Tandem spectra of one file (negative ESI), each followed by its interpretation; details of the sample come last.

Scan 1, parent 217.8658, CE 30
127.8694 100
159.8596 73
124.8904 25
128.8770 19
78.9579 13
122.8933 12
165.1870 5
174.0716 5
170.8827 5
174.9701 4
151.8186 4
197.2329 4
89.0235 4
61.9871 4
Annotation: Likely inorganic or metal-containing ion. Eluted at 82 s.

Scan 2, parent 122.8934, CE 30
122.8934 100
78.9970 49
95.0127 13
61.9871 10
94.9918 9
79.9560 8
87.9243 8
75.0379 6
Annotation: Likely inorganic or metal-containing ion. A better scan would help confirm this. Eluted at 82 s.

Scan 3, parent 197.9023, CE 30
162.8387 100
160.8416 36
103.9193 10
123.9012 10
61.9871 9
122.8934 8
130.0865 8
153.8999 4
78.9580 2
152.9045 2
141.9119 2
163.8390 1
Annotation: Likely inorganic or metal-containing ion. The spectrum may be mixed. Eluted at 82 s.

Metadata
Organism: Homo sapiens
Mass spectrometer: Thermo Q Exactive Orbitrap
This injection: strain: 5637 bladder cancer cell line; method: negative mode, reversed phase; material: cultured cells; time: 24 h; sample source: 5637 cells; chromatography: Reversed phase; Acquity UPLC HSS T3 (150 x 2.1mm,1.8um)
Dataset: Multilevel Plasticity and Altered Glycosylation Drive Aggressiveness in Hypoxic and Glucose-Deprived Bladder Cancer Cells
